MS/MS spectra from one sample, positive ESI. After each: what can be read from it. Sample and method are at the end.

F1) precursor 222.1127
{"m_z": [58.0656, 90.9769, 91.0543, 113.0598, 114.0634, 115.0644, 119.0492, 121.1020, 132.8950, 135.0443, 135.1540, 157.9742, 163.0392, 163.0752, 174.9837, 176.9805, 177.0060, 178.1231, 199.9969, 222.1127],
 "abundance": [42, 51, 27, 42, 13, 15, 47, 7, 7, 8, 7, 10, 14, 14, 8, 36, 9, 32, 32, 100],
 "label": ["C3H8N+", "", "C7H7+", "C6H9O2+", "", "", "C8H7O+", "C9H13+", "", "C8H7O2+ (loss of C4H9NO)", "", "", "C9H7O3+ (loss of C3H9N)", "C10H11O2+ (loss of C2H5NO)", "", "", "", "C11H16NO+ (loss of CO2)", "", "C12H16NO3+ precursor"]}
Annotation: Ion C12H16NO3+, likely [M+H]+ of C12H15NO3; structure open. This scan alone may not settle the call. Eluted at 173 s.

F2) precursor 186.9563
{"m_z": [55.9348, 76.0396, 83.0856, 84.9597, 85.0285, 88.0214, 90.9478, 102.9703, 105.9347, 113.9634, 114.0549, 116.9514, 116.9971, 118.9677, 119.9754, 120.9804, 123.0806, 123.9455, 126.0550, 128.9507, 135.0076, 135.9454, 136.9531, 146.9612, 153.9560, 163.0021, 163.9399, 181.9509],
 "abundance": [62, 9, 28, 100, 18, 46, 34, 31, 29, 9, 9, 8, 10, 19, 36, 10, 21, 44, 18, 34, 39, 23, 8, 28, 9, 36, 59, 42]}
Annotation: Reads as inorganic or metal-containing ion. Eluted at 174 s.

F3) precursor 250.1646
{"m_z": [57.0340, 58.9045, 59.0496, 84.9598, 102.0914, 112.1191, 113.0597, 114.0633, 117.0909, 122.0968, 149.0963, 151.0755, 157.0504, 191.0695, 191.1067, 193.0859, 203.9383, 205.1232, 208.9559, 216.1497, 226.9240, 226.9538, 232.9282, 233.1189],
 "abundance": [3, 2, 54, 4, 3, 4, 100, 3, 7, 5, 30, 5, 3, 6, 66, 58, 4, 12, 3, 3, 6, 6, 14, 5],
 "label": ["", "", "C3H7O+", "", "", "", "C6H9O2+", "", "C6H13O2+", "", "C10H13O+", "C9H11O2+ (loss of C2H13NO3)", "", "", "", "", "", "", "", "", "", "", "", ""]}
Annotation: Ion C11H24NO5+, likely [M+NH4]+ of C11H20O5; structure open. Eluted at 174 s.

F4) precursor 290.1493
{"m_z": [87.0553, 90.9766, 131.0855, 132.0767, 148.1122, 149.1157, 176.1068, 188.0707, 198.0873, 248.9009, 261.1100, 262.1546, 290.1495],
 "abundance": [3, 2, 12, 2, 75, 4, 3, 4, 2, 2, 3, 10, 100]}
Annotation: Precursor loses CO to 262.1546. Ranked ion formulas (unconfirmed): C15H20N3O3+, score 0.51. Under C15H20N3O3+: fragments: 262.1546 C14H20N3O2+, 188.0707 C11H10NO2+, 148.1122 C10H14N+, 131.0855 C10H11+. Eluted at 174 s.

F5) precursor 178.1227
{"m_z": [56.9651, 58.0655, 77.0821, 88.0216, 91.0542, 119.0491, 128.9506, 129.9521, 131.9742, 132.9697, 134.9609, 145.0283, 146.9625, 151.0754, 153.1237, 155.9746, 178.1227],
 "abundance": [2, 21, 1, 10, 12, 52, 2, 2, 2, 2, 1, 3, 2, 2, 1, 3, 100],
 "label": ["", "C3H8N+", "", "", "C7H7+ (loss of C4H9NO)", "C8H7O+ (loss of C3H9N)", "", "", "", "", "", "", "", "", "", "", "C11H16NO+ precursor"]}
Annotation: Ion formula C11H16NO+; adduct and structure open. This scan alone may not settle the call. Eluted at 175 s.
Chance of each structure for C11H16NO [M]+: trimethyl(phenacyl)azanium, C[N+](C)(C)CC(=O)c1ccccc1 (0.24) | (2-formylphenyl)methyl-trimethylazanium, C[N+](C)(C)Cc1ccccc1C=O (0.23) | (3-formylphenyl)methyl-trimethylazanium, C[N+](C)(C)Cc1cccc(C=O)c1 (0.09) | (4-formylphenyl)methyl-trimethylazanium, C[N+](C)(C)Cc1ccc(C=O)cc1 (0.05) | other (0.39)

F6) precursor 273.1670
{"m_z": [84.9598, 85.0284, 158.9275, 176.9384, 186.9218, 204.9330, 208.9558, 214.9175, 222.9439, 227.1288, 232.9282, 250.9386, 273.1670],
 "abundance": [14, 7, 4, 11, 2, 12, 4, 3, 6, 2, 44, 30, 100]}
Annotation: Reads as inorganic or metal-containing ion. Eluted at 176 s.

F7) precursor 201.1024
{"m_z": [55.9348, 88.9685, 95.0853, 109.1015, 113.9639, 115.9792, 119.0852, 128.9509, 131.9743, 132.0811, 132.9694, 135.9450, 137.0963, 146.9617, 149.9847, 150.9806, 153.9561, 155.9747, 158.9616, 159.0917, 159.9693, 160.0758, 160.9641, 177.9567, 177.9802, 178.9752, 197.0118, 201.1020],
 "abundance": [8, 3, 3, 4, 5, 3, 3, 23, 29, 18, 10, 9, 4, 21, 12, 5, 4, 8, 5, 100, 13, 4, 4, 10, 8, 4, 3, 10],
 "label": ["", "", "", "", "", "", "", "", "", "C9H10N+ (loss of C3H3NO)", "", "", "", "", "", "", "", "", "", "C10H11N2+ (loss of C2H2O)", "", "", "", "", "", "", "", "C12H13N2O+ precursor"]}
Annotation: Best ion formula, uncertain: C12H13N2O+. Eluted at 176 s.
Chance of each structure for C12H14N2O2 [M+H-H2O]+: N-Acetylserotonin, CC(=O)NCCc1c[nH]c2ccc(O)cc12 (0.30) | other (0.70)

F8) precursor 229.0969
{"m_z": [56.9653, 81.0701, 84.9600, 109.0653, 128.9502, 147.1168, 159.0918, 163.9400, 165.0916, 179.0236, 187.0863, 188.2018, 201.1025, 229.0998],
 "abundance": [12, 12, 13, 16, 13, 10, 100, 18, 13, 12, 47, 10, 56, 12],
 "label": ["", "C6H9+", "", "C7H9O+", "", "", "C10H11N2+ (loss of C3H2O2)", "", "", "", "C11H11N2O+ (loss of C2H2O)", "", "C12H13N2O+ (loss of CO)", "C13H13N2O2+ precursor"]}
Annotation: Ion formula C13H13N2O2+; adduct and structure open. This scan alone may not settle the call. Eluted at 177 s.
Chance of each structure for C13H14N2O3 [M+H-H2O]+: N-Acetyltryptophan, CC(=O)NC(Cc1c[nH]c2ccccc12)C(=O)O (0.27) | other (0.73)

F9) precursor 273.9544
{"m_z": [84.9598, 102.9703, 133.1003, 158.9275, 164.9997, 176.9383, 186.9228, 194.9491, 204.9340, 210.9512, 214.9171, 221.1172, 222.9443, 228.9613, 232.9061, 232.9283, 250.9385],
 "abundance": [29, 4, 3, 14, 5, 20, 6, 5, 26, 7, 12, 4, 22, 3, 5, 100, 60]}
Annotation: Reads as inorganic or metal-containing ion. Eluted at 177 s.

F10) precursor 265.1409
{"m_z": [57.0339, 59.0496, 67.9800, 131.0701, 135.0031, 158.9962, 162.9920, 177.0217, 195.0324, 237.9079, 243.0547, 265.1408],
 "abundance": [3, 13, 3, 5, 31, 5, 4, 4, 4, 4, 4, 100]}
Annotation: Ion formula C13H22NaO4+; adduct and structure open. Another ion of the same compound would help confirm this. Eluted at 178 s.

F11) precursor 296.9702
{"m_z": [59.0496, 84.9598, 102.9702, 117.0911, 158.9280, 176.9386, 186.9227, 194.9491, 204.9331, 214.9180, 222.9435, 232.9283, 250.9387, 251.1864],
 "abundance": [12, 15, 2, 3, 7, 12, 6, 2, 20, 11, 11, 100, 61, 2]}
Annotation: Reads as inorganic or metal-containing ion. Eluted at 178 s.

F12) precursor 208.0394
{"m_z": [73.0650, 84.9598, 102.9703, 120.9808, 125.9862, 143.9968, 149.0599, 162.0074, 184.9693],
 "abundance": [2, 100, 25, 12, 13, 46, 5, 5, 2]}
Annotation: Reads as calcium adduct ion (CaC7H10N3O2+). Eluted at 179 s.

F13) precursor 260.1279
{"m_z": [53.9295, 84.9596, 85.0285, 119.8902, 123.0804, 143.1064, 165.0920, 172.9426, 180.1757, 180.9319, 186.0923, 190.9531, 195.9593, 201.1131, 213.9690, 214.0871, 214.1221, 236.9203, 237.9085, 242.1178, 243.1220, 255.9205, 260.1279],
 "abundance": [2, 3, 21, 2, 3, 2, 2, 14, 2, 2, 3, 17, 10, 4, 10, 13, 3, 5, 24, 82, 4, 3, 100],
 "label": ["", "", "C4H5O2+", "", "", "", "", "", "", "", "", "", "", "", "", "C13H12NO2+ (loss of C2H6O)", "", "", "", "C15H16NO2+ (loss of H2O)", "", "", "C15H18NO3+ precursor"]}
Annotation: Best ion formula, uncertain: C15H18NO3+. Another ion of the same compound would help confirm this. Eluted at 179 s.

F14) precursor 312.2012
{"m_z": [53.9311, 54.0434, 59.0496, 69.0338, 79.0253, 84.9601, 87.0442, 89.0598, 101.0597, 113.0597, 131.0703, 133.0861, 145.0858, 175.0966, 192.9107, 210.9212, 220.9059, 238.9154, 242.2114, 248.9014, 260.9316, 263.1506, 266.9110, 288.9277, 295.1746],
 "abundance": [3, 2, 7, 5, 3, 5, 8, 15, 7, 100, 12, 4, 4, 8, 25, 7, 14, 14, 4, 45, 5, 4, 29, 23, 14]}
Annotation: Best ion formula, uncertain: C13H30NO7+. Another ion of the same compound would help confirm this. Some main peaks are unassigned, so the spectrum may be mixed. Eluted at 180 s.

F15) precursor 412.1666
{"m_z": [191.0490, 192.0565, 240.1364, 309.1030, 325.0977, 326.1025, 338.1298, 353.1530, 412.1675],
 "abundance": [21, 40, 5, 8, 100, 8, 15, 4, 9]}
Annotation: Ranked ion formulas (unconfirmed): C23H27NO4P+, score 0.84. Eluted at 182 s.

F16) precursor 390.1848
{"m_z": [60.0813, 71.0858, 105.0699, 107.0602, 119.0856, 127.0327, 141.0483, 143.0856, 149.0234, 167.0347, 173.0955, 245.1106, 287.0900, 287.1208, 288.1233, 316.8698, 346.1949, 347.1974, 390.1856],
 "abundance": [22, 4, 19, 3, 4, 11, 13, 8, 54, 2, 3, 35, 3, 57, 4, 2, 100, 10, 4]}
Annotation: Precursor loses CO2 to 346.1949. Small ions: 143.0856 C11H11+, 105.0699 C8H9+, 60.0813 C3H10N+. Ranked ion formulas (unconfirmed): C20H28N3O3S+, score 0.48. Eluted at 182 s.

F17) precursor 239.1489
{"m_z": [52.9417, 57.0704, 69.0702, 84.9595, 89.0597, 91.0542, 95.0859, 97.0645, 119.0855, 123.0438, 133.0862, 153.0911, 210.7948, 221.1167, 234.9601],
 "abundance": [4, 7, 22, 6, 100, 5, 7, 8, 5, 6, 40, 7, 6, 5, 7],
 "label": ["", "C4H9+", "C5H9+", "", "C4H9O2+ (*CCOCCO)", "C7H7+", "C7H11+", "C6H9O+", "C9H11+", "C7H7O2+", "C6H13O3+ (*CCOCCOCCO)", "C9H13O2+ (loss of CH10O4)", "", "", ""]}
Annotation: [M+H]+ of C10H22O6, probably pentaethylene glycol, OCCOCCOCCOCCOCCO. Eluted at 182 s.
Chance of each structure for C10H22O6 [M+H]+: pentaethylene glycol, OCCOCCOCCOCCOCCO (0.73) | other (0.27)

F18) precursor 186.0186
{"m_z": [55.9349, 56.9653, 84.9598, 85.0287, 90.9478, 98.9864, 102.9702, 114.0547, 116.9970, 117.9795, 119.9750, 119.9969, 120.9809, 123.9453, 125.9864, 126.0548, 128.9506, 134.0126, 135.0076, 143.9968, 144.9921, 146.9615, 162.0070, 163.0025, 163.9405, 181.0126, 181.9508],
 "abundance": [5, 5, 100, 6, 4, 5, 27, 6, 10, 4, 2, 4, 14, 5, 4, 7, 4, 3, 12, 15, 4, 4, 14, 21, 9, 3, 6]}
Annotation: Reads as calcium adduct ion (CaC4H8N3O3+). Eluted at 183 s.

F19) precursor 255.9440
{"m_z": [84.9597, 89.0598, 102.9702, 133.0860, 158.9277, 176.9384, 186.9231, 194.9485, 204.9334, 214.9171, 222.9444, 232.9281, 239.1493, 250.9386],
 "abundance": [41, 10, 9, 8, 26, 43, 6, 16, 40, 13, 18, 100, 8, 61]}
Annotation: Reads as inorganic or metal-containing ion. Eluted at 184 s.
